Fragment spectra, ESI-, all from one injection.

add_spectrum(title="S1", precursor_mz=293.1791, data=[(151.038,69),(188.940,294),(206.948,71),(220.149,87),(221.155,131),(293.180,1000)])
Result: The ion is C14H29O4S-. A better scan would help confirm this. RT 435 s.

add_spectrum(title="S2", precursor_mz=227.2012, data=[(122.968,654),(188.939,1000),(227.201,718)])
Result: Tentative composition C14H27O2-. Some main peaks are unassigned, so the spectrum may be mixed. RT 438 s.

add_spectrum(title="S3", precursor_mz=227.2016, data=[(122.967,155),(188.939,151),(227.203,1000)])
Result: Tentative composition C14H27O2-. RT 477 s.

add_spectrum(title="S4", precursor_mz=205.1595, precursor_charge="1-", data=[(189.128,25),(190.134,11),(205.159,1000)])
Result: [M-H]- of C14H22O; best candidate, uncertain: 2,4-di-tert-Butylphenol, CC(C)(C)c1ccc(O)c(C(C)(C)C)c1. Likely class: Benzene and substituted derivatives. RT 496 s.
Peak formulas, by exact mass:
m/z 189.128 C13H17O- (CH4 lost)
m/z 205.159 C14H21O- (precursor)
Structure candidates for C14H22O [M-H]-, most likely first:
0.54 2,4-di-tert-Butylphenol, CC(C)(C)c1ccc(O)c(C(C)(C)C)c1
0.09 2,6-Di-tert-butylphenol, CC(C)(C)c1cccc(C(C)(C)C)c1O
0.06 2,5-Di-tert-butylphenol, CC(C)(C)c1ccc(C(C)(C)C)c(O)c1
0.31 other

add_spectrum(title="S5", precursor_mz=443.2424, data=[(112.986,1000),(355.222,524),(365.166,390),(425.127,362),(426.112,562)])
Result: Tentative composition C20H40ClO8-. This ion alone may not settle the call. Some main peaks are unassigned, so the spectrum may be mixed. RT 497 s.

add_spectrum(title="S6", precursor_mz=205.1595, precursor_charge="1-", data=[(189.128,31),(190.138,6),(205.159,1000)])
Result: [M-H]- of C14H22O; best candidate, uncertain: 2,4-di-tert-Butylphenol, CC(C)(C)c1ccc(O)c(C(C)(C)C)c1. Likely class: Benzene and substituted derivatives. RT 498 s.
Peak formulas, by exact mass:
m/z 189.128 C13H17O- (CH4 lost)
m/z 205.159 C14H21O- (precursor)
Structure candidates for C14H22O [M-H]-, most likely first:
0.54 2,4-di-tert-Butylphenol, CC(C)(C)c1ccc(O)c(C(C)(C)C)c1
0.09 2,6-Di-tert-butylphenol, CC(C)(C)c1cccc(C(C)(C)C)c1O
0.06 2,5-Di-tert-butylphenol, CC(C)(C)c1ccc(C(C)(C)C)c(O)c1
0.31 other

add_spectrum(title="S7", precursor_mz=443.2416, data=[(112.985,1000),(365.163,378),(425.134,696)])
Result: Tentative composition C20H40ClO8-. This ion alone may not settle the call. Some main peaks are unassigned, so the spectrum may be mixed. RT 500 s.

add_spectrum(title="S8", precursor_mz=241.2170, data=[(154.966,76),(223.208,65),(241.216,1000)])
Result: The ion is C15H29O2-. A better scan would help confirm this. RT 502 s.

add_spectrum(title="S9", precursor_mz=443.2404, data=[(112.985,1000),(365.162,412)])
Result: Tentative composition C20H40ClO8-. This ion alone may not settle the call. Some main peaks are unassigned, so the spectrum may be mixed. RT 502 s.

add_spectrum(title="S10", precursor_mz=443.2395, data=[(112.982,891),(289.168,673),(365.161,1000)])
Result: Tentative composition C24H40ClO3S-. This ion alone may not settle the call. Some main peaks are unassigned, so the spectrum may be mixed. RT 506 s.

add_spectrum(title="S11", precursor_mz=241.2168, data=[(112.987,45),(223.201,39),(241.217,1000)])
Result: The ion is C15H29O2-. A better scan would help confirm this. RT 507 s.

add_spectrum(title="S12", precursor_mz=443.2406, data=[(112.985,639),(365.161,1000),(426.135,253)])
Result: Tentative composition C20H40ClO8-. This ion alone may not settle the call. Some main peaks are unassigned, so the spectrum may be mixed. RT 508 s.

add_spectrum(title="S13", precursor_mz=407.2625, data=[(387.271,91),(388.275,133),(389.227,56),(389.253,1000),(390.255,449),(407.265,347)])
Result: Tentative composition C24H39O3S-. A better scan would help confirm this. RT 510 s.
Peak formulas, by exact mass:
m/z 389.253 C24H37O2S- (H2O lost)
m/z 407.265 C24H39O3S- (precursor)

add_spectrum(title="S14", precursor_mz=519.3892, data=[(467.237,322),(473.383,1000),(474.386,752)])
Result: Tentative composition C28H55O8-. Some main peaks are unassigned, so the spectrum may be mixed. RT 512 s.

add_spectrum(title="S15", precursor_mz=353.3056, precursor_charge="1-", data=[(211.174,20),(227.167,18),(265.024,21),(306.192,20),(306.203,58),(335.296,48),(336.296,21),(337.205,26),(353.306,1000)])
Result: The ion is C22H41O3-. A better scan would help confirm this. RT 513 s.

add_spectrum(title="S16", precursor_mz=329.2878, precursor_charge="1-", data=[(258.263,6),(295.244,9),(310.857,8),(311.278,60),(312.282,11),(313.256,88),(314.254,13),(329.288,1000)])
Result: Tentative composition C20H41OS-. A better scan would help confirm this. RT 513 s.
Peak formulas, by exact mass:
m/z 311.278 C20H39S- (H2O lost)
m/z 313.256 C19H37OS- (CH4 lost)
m/z 329.288 C20H41OS- (precursor)

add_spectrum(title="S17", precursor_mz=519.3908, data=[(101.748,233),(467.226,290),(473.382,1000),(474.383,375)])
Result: Tentative composition C28H55O8-. A better scan would help confirm this. RT 513 s.

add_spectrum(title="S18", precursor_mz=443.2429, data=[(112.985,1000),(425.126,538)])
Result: The ion is C26H35O6-. A better scan would help confirm this. Some main peaks are unassigned, so the spectrum may be mixed. RT 515 s.

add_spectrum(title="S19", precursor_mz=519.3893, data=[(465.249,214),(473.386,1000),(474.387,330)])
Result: Tentative composition C28H55O8-. A better scan would help confirm this. RT 515 s.
Peak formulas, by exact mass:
m/z 473.386 C27H53O6- (CH2O2 lost)

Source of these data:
Mass spectrometer: Bruker timsTOF
Run type: blank
Dataset: Seasonal Signatures in Asparagopsis taxiformis (Rhodophyta) Holobiont: Linking Epiphytic Microbial Communities, Metabolite Profiles, and Bioactivity
Accession: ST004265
